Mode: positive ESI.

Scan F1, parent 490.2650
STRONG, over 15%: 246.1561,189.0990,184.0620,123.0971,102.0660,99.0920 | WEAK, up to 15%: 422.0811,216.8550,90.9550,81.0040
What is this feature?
No annotation. Observed at 6.7 min.

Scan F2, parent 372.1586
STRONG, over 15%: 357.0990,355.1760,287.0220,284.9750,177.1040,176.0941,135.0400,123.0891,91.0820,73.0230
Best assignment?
The ion is C19H23ClN5O+. A better scan would help confirm this. Some main peaks are unassigned, so the spectrum may be mixed. Observed at 6.7 min.

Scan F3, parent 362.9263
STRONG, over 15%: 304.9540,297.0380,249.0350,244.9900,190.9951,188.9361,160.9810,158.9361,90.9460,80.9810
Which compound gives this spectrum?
Likely inorganic or metal-containing ion. Observed at 6.7 min.

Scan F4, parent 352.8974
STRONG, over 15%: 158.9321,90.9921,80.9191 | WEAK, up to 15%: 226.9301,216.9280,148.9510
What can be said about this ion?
Likely inorganic or metal-containing ion. Observed at 6.7 min.

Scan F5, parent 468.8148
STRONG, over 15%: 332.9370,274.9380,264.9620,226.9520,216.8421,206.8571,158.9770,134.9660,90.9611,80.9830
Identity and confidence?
Likely inorganic or metal-containing ion. Observed at 6.7 min.

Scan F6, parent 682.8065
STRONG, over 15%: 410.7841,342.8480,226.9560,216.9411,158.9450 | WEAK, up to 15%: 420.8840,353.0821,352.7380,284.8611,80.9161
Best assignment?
Likely inorganic or metal-containing ion. Observed at 6.7 min.

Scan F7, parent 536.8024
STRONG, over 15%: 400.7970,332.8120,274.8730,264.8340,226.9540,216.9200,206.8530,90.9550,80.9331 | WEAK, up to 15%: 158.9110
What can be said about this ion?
Likely inorganic or metal-containing ion. Observed at 6.7 min.

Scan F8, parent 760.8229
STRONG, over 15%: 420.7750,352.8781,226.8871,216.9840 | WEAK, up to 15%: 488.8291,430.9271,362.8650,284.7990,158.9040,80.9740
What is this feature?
Probably not a sample metabolite as such: salt cluster ion, C10H10O20ClNa12+. A better scan would help confirm this. Observed at 6.7 min.

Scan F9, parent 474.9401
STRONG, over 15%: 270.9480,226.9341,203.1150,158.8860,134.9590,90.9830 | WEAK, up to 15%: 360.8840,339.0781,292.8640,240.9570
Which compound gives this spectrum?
Likely inorganic or metal-containing ion. Observed at 6.7 min.

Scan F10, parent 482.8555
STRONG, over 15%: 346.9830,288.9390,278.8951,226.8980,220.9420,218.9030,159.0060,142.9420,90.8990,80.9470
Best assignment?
Likely inorganic or metal-containing ion. Observed at 6.7 min.

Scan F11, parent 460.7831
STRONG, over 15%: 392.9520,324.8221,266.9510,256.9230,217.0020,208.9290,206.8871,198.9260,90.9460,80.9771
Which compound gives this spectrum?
Likely inorganic or metal-containing ion. Observed at 6.7 min.

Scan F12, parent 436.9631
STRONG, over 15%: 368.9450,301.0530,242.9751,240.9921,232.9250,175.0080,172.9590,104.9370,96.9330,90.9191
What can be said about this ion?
Likely inorganic or metal-containing ion. Observed at 6.7 min.

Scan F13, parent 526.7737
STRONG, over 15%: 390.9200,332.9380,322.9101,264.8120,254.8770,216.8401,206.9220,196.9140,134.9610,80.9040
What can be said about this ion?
Likely inorganic or metal-containing ion. Observed at 6.7 min.

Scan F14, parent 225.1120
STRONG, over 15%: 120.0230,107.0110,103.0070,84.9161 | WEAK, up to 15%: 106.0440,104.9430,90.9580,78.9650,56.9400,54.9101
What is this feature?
The ion is C12H17O4+. A better scan would help confirm this. Some main peaks are unassigned, so the spectrum may be mixed. Observed at 6.7 min.

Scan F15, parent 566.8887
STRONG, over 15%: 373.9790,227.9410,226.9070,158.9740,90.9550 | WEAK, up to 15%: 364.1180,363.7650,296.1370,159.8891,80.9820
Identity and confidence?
Likely inorganic or metal-containing ion. Observed at 6.7 min.

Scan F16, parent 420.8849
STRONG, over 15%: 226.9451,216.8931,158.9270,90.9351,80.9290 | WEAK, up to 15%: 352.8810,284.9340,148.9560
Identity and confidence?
Likely inorganic or metal-containing ion. Observed at 6.7 min.

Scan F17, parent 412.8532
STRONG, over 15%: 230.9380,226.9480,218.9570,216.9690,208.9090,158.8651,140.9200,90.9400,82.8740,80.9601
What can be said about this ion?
Likely inorganic or metal-containing ion. Observed at 6.7 min.

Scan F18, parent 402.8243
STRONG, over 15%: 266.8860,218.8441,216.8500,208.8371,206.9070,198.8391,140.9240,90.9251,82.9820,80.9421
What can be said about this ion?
Likely inorganic or metal-containing ion. Observed at 6.7 min.

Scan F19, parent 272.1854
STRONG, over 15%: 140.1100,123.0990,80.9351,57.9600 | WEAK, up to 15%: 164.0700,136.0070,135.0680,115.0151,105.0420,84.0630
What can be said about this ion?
The ion is C14H26NO4+. A better scan would help confirm this. Some main peaks are unassigned, so the spectrum may be mixed. Observed at 6.7 min.

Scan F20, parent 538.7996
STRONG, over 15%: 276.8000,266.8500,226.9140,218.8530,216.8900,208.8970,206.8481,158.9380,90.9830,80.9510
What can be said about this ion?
Likely inorganic or metal-containing ion. Observed at 6.7 min.

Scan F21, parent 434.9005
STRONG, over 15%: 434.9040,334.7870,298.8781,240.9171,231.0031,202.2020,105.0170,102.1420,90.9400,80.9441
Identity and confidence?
Likely inorganic or metal-containing ion. Observed at 6.7 min.

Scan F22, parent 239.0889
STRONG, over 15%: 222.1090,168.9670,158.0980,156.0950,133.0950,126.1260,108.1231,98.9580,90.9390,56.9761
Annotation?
No annotation. Observed at 6.7 min.

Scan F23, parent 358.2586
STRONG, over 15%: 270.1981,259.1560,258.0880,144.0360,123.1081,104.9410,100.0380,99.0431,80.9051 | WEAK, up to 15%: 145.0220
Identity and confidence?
Tentative composition C19H36NO5+. Observed at 6.7 min.

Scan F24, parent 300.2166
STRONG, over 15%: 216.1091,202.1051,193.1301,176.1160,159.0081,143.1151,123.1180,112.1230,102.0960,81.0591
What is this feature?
The ion is C16H30NO4+. A better scan would help confirm this. Some main peaks are unassigned, so the spectrum may be mixed. Observed at 6.7 min.

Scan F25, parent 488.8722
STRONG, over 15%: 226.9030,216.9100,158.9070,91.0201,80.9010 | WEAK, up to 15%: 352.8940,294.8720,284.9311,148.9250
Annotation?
Likely inorganic or metal-containing ion. Observed at 6.7 min.

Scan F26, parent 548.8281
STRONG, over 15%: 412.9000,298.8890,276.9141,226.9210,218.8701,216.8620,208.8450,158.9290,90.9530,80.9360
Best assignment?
Likely inorganic or metal-containing ion. Observed at 6.7 min.

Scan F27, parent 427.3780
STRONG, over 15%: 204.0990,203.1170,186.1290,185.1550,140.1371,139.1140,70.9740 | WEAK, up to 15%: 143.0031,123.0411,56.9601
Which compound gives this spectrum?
The ion is C26H51O4+. A better scan would help confirm this. Some main peaks are unassigned, so the spectrum may be mixed. Observed at 6.7 min.

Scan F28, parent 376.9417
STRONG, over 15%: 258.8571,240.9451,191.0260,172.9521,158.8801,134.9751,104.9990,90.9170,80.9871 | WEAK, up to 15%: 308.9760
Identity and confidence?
Likely inorganic or metal-containing ion. Observed at 6.7 min.

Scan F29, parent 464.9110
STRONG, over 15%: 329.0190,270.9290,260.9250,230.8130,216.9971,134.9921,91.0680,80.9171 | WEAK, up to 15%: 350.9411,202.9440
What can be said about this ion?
Likely inorganic or metal-containing ion. Observed at 6.7 min.

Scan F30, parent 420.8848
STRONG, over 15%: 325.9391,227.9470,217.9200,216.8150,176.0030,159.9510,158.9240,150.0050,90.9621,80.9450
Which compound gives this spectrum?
Likely inorganic or metal-containing ion. A better scan would help confirm this. Observed at 6.7 min.

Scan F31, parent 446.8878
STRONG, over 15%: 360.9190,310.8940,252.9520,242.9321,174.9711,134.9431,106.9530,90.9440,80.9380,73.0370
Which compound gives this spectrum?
Likely inorganic or metal-containing ion. Observed at 6.7 min.

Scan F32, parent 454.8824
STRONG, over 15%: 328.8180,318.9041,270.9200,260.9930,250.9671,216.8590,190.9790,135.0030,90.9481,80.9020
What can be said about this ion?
Likely inorganic or metal-containing ion. Observed at 6.7 min.

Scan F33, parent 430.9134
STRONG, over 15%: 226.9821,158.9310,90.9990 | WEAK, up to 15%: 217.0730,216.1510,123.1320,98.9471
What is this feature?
Probably not a sample metabolite as such: salt cluster ion, C6H6O12Na7+. A better scan would help confirm this. Observed at 6.7 min.

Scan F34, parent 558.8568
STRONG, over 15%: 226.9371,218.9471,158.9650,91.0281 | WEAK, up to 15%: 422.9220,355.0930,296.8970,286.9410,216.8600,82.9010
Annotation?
Likely inorganic or metal-containing ion. Observed at 6.7 min.

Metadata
Sample origin: Homo sapiens
Instrument: Orbitrap Eclipse
Sample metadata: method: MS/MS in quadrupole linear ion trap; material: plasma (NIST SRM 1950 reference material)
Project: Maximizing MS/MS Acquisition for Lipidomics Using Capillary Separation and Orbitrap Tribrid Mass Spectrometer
